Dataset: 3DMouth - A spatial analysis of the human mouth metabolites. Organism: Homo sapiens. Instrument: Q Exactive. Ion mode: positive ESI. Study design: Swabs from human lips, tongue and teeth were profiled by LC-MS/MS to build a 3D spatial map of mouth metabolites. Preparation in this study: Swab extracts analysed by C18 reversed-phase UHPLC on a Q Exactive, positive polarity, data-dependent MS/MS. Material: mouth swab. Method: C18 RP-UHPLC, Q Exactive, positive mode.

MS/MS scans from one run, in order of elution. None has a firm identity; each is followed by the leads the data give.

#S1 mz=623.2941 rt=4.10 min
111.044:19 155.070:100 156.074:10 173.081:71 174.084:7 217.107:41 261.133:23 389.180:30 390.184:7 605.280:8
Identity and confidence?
C28H47O15+; most likely C28H46O15 as [M+H]+. No structure assigned.
Fragment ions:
605.280 = C28H45O14+ loss of H2O
389.180 = C18H29O9+
261.133 = C12H21O6+
111.044 = C6H7O2+

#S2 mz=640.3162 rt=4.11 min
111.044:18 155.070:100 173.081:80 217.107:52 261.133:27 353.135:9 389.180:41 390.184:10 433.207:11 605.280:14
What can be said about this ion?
C28H50NO15+; most likely C28H46O15 as [M+NH4]+. No structure assigned.
Fragment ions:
605.280 = C28H45O14+ loss of H2O + NH3
433.207 = C20H33O10+
389.180 = C18H29O9+
261.133 = C12H21O6+
111.044 = C6H7O2+

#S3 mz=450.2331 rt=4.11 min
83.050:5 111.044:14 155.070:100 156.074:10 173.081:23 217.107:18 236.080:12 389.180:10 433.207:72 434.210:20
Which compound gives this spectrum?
[M+NH4]+ of C20H32O10, probably 1,4,7,14,17,20-hexaoxacyclohexacosane-8,13,21,26-tetrone, O=C1CCCCC(=O)OCCOCCOC(=O)CCCCC(=O)OCCOCCO1. Likely class: Carboxylic acids and derivatives.
Candidates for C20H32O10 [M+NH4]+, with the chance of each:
1,4,7,14,17,20-hexaoxacyclohexacosane-8,13,21,26-tetrone, O=C1CCCCC(=O)OCCOCCOC(=O)CCCCC(=O)OCCOCCO1, p=74%
other, p=26%
Fragment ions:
433.207 = C20H33O10+ loss of NH3
389.180 = C18H29O9+ loss of C2H7NO
111.044 = C6H7O2+
83.050 = C5H7O+

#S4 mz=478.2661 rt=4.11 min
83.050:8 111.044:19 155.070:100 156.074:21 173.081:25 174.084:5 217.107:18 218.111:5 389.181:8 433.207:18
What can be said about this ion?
C22H40NO10+; most likely C22H36O10 as [M+NH4]+. No structure assigned. This scan alone may not settle the call.
Fragment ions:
433.207 = C20H33O10+ loss of C2H7N
389.181 = C18H29O9+ loss of C4H11NO
111.044 = C6H7O2+
83.050 = C5H7O+

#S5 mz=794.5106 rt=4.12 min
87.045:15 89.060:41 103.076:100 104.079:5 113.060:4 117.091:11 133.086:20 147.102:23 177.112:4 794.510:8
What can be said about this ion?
Tentative composition C36H76NO17+.
Candidates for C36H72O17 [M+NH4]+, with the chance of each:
C=CCOCCOCCOCCOCCOCCOCCOCCOCCOCCOCCOCCOCCOCCOCCOCCOCCOC, p=39%
C=COCCCOCCOCCOCCOCCOCCOCCOCCOCCOCCOCCOCCOCCOCCOCCOCCOC, p=6%
other, p=55%
Fragment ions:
794.510 = C36H76NO17+ precursor
177.112 = C8H17O4+
147.102 = C7H15O3+
117.091 = C6H13O2+
113.060 = C6H9O2+
103.076 = C5H11O2+
89.060 = C4H9O2+
87.045 = C4H7O2+

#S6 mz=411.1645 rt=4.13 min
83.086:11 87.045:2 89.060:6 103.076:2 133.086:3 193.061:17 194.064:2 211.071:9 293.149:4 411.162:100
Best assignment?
Ion formula C18H28NaO9+; adduct and structure open. This ion alone may not settle the call.

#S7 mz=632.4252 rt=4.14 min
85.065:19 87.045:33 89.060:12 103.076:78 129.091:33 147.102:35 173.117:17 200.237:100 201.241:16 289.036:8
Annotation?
Tentative composition C29H62NO13+. This scan alone may not settle the call.
Fragment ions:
200.237 = C13H30N+
173.117 = C9H17O3+
147.102 = C7H15O3+
129.091 = C7H13O2+
103.076 = C5H11O2+
89.060 = C4H9O2+
87.045 = C4H7O2+
85.065 = C5H9O+

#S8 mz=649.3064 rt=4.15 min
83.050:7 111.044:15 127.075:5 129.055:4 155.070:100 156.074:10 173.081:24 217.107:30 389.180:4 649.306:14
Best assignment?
Tentative composition C30H49O15+.
Candidates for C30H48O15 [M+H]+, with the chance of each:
O=C1CCCCC(=O)OCCOCCOC(=O)CCCCC(=O)OCCOCCOC(=O)CCCCC(=O)OCCOCCO1 (in silico), p=22%
other, p=78%
Fragment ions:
649.306 = C30H49O15+ precursor
129.055 = C6H9O3+
127.075 = C7H11O2+
111.044 = C6H7O2+
83.050 = C5H7O+

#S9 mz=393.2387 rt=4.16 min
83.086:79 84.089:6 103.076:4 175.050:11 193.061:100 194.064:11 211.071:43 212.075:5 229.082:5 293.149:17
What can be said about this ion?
Formula candidates: C21H33N2O5+ (81% of fragment height). Top candidate: [M+H]+ of C21H32N2O5. Under C21H33N2O5+: fragments: 293.149 C15H21N2O4+, 229.082 C9H13N2O5+, 211.071 C9H11N2O4+, 193.061 C9H9N2O3+, 175.050 C9H7N2O2+, 103.076 C5H11O2+, 83.086 C6H11+.

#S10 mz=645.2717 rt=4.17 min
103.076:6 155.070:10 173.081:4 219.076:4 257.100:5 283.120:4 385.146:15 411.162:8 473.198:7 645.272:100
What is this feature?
C28H46NaO15+; most likely C28H46O15 as [M+Na]+. No structure assigned. This ion alone may not settle the call.
Fragment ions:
645.272 = C28H46NaO15+ precursor
473.198 = C20H34NaO11+ loss of C8H12O4
411.162 = C18H28NaO9+
385.146 = C16H26NaO9+
283.120 = C14H19O6+
257.100 = C10H18NaO6+
103.076 = C5H11O2+

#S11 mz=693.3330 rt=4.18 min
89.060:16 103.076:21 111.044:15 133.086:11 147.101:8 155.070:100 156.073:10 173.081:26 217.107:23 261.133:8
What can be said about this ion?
C32H53O16+; most likely C32H52O16 as [M+H]+. No structure assigned.
Fragment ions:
261.133 = C12H21O6+
147.101 = C7H15O3+
111.044 = C6H7O2+
103.076 = C5H11O2+
89.060 = C4H9O2+

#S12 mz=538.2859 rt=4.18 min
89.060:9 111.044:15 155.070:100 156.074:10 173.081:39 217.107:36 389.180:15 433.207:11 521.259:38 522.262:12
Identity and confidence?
C24H44NO12+; most likely C24H40O12 as [M+NH4]+. No structure assigned.
Fragment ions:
521.259 = C24H41O12+ loss of NH3
433.207 = C20H33O10+ loss of C4H11NO2
389.180 = C18H29O9+ loss of C6H15NO3
111.044 = C6H7O2+
89.060 = C4H9O2+

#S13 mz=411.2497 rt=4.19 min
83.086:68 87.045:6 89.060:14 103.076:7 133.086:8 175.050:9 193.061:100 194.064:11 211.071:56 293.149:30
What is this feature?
Formula candidates: C21H35N2O6+ (83% of fragment height). Top candidate: [M+H]+ of C21H34N2O6. Under C21H35N2O6+: assigned ions: 293.149 C15H21N2O4+, 211.071 C9H11N2O4+, 193.061 C9H9N2O3+, 175.050 C9H7N2O2+, 103.076 C5H11O2+, 87.045 C4H7O2+, 83.086 C6H11+.

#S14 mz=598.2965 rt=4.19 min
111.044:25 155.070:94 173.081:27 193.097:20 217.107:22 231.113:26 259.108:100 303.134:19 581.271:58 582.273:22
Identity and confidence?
Tentative composition C28H44N3O11+.
Fragment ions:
581.271 = C28H41N2O11+ loss of NH3
303.134 = C16H19N2O4+
259.108 = C14H15N2O3+
231.113 = C13H15N2O2+
193.097 = C10H13N2O2+
111.044 = C6H7O2+

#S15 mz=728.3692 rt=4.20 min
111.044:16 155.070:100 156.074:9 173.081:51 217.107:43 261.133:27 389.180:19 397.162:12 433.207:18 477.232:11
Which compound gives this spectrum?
Tentative composition C32H58NO17+.
Candidates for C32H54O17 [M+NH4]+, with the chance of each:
O=C(CCCCC(=O)OCCOCCOC(=O)CCCCC(=O)OCCOCCOC(=O)CCCCC(=O)OCCOCCO)OCCO (in silico), p=19%
other, p=81%
Fragment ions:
477.232 = C22H37O11+
433.207 = C20H33O10+
397.162 = C30H21O+
389.180 = C18H29O9+
261.133 = C12H21O6+
111.044 = C6H7O2+

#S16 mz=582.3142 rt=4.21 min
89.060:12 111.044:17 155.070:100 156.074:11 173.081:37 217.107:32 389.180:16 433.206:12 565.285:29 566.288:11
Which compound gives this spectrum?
Tentative composition C26H48NO13+.
Fragment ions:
565.285 = C26H45O13+ loss of NH3
433.206 = C20H33O10+ loss of C6H15NO3
389.180 = C18H29O9+ loss of C8H19NO4
111.044 = C6H7O2+
89.060 = C4H9O2+

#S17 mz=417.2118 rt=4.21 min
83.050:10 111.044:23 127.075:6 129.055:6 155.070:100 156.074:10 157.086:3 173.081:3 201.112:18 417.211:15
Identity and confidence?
Tentative composition C20H33O9+.
Fragment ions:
417.211 = C20H33O9+ precursor
201.112 = C10H17O4+
129.055 = C6H9O3+
127.075 = C7H11O2+
111.044 = C6H7O2+
83.050 = C5H7O+

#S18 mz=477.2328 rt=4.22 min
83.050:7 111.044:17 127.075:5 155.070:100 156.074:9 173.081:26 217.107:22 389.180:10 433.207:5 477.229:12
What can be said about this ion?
C22H37O11+; most likely C22H36O11 as [M+H]+. No structure assigned.
Candidates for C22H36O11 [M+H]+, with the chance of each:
O=C1CCCCC(=O)OCCOCCOC(=O)CCCCC(=O)OCCOCCOCCO1 (in silico), p=20%
other, p=80%
Fragment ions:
477.229 = C22H37O11+ precursor
433.207 = C20H33O10+ loss of C2H4O
389.180 = C18H29O9+ loss of C4H8O2
127.075 = C7H11O2+
111.044 = C6H7O2+
83.050 = C5H7O+

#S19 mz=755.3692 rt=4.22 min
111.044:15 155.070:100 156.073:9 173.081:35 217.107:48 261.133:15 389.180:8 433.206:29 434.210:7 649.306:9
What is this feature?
C34H59O18+; most likely C34H58O18 as [M+H]+. No structure assigned.
Fragment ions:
649.306 = C30H49O15+ loss of C4H10O3
433.206 = C20H33O10+
389.180 = C18H29O9+
261.133 = C12H21O6+
111.044 = C6H7O2+

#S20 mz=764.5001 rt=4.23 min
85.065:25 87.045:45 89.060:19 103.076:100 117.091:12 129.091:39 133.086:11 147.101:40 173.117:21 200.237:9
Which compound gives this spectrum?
C35H74NO16+; most likely C35H70O16 as [M+NH4]+. No structure assigned.
Fragment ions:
200.237 = C13H30N+
173.117 = C9H17O3+
147.101 = C7H15O3+
129.091 = C7H13O2+
117.091 = C6H13O2+
103.076 = C5H11O2+
89.060 = C4H9O2+
87.045 = C4H7O2+
85.065 = C5H9O+

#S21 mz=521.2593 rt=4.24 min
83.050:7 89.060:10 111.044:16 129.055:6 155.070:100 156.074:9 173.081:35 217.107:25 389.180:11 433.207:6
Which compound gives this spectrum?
C24H41O12+; most likely C24H40O12 as [M+H]+. No structure assigned.
Fragment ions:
433.207 = C20H33O10+ loss of C4H8O2
389.180 = C18H29O9+ loss of C6H12O3
129.055 = C6H9O3+
111.044 = C6H7O2+
89.060 = C4H9O2+
83.050 = C5H7O+

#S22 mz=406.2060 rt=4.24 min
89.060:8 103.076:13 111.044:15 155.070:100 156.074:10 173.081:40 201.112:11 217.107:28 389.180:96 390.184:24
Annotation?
[M+NH4]+ of C18H28O9; a weak lead is 1,4,7,14,17-pentaoxacyclotricosane-8,13,18,23-tetrone, O=C1CCCCC(=O)OCCOC(=O)CCCCC(=O)OCCOCCO1 or something close to it.
Candidates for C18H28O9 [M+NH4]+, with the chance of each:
1,4,7,14,17-pentaoxacyclotricosane-8,13,18,23-tetrone, O=C1CCCCC(=O)OCCOC(=O)CCCCC(=O)OCCOCCO1, p=36%
other, p=64%
Fragment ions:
389.180 = C18H29O9+ loss of NH3
201.112 = C10H17O4+
111.044 = C6H7O2+
103.076 = C5H11O2+
89.060 = C4H9O2+

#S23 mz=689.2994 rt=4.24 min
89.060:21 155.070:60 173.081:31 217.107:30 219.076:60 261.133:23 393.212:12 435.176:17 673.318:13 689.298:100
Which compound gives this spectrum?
Tentative composition C30H50NaO16+.
Fragment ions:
689.298 = C30H50NaO16+ precursor
435.176 = C15H31O14+
89.060 = C4H9O2+

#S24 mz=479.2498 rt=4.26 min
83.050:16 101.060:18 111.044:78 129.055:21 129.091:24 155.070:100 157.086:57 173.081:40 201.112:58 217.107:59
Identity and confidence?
C22H39O11+; most likely C22H38O11 as [M+H]+. No structure assigned.
Candidates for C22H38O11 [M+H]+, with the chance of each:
CCOC(=O)CCCCC(=O)OCCOCCOCCOC(=O)CCCCC(=O)OCCO (in silico), p=7%
CCOC(=O)CCCCC(=O)OCCOCCOC(=O)CCCCC(=O)OCCOCCO (in silico), p=3%
other, p=90%
Fragment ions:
201.112 = C10H17O4+
157.086 = C8H13O3+
129.091 = C7H13O2+
129.055 = C6H9O3+
111.044 = C6H7O2+
101.060 = C5H9O2+
83.050 = C5H7O+

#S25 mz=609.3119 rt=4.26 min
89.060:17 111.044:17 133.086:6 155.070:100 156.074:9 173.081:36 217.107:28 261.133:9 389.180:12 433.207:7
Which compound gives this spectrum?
Tentative composition C28H49O14+.
Fragment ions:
433.207 = C20H33O10+ loss of C8H16O4
389.180 = C18H29O9+
261.133 = C12H21O6+
111.044 = C6H7O2+
89.060 = C4H9O2+

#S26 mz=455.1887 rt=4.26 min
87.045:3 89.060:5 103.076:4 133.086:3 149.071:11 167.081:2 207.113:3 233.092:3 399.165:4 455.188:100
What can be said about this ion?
C20H32NaO10+; most likely C20H32O10 as [M+Na]+. No structure assigned. This ion alone may not settle the call.
Fragment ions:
455.188 = C20H32NaO10+ precursor
103.076 = C5H11O2+
89.060 = C4H9O2+
87.045 = C4H7O2+

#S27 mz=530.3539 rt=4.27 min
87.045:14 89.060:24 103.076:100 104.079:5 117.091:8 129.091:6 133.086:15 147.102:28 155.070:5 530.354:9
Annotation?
Tentatively C=CCOCCOCCOCCOCCOCCOCCOCCOCCOCCOCCOC (C24H48O11, [M+NH4]+). Likely class: Organooxygen compounds.
Candidates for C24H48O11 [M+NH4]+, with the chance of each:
C=CCOCCOCCOCCOCCOCCOCCOCCOCCOCCOCCOC, p=54%
C=COCCCOCCOCCOCCOCCOCCOCCOCCOCCOCCOC, p=3%
other, p=43%
Fragment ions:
530.354 = C24H52NO11+ precursor
147.102 = C7H15O3+
129.091 = C7H13O2+
117.091 = C6H13O2+
103.076 = C5H11O2+
89.060 = C4H9O2+
87.045 = C4H7O2+

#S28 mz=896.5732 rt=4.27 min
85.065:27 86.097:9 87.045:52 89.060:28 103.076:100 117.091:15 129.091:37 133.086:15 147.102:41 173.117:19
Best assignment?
Small ions: 89.060 C4H9O2+, 87.045 C4H7O2+, 86.097 C5H12N+.

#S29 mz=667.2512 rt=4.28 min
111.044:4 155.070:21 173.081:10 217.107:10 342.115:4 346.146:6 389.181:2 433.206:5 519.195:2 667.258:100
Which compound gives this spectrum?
No annotation.

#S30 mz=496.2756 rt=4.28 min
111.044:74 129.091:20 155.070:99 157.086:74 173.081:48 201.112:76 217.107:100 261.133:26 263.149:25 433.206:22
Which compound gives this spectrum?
Tentative composition C22H42NO11+.
Fragment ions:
433.206 = C20H33O10+ loss of C2H9NO
263.149 = C12H23O6+
261.133 = C12H21O6+
201.112 = C10H17O4+
157.086 = C8H13O3+
129.091 = C7H13O2+
111.044 = C6H7O2+

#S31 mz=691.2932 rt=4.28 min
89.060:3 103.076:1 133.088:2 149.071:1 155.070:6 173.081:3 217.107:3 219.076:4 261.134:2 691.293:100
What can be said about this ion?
Tentative composition C30H52KO15+. This ion alone may not settle the call.
Fragment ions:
691.293 = C30H52KO15+ precursor
261.134 = C12H21O6+
103.076 = C5H11O2+
89.060 = C4H9O2+

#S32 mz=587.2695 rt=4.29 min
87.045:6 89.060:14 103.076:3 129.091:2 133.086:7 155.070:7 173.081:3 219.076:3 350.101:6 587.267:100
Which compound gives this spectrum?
Tentative composition C26H44NaO13+. This ion alone may not settle the call.
Fragment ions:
587.267 = C26H44NaO13+ precursor
129.091 = C7H13O2+
103.076 = C5H11O2+
89.060 = C4H9O2+
87.045 = C4H7O2+

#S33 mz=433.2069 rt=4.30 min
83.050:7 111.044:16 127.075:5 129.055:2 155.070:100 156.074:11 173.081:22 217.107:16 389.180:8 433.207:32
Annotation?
Tentatively 1,4,7,14,17,20-hexaoxacyclohexacosane-8,13,21,26-tetrone, O=C1CCCCC(=O)OCCOCCOC(=O)CCCCC(=O)OCCOCCO1 (C20H32O10, [M+H]+). Likely class: Carboxylic acids and derivatives.
Candidates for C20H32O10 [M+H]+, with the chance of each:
1,4,7,14,17,20-hexaoxacyclohexacosane-8,13,21,26-tetrone, O=C1CCCCC(=O)OCCOCCOC(=O)CCCCC(=O)OCCOCCO1, p=67%
other, p=33%
Fragment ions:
433.207 = C20H33O10+ precursor
389.180 = C18H29O9+ loss of C2H4O
127.075 = C7H11O2+
111.044 = C6H7O2+
83.050 = C5H7O+

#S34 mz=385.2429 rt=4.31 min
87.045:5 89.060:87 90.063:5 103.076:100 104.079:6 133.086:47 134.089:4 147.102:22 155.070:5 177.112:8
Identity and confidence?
Tentatively COCCOCCOCCOCCOCCOCCOCCOCCO (C17H36O9, [M+H]+).
Candidates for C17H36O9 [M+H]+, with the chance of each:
COCCOCCOCCOCCOCCOCCOCCOCCO, p=53%
other, p=47%
Fragment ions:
177.112 = C8H17O4+
147.102 = C7H15O3+
103.076 = C5H11O2+
89.060 = C4H9O2+
87.045 = C4H7O2+
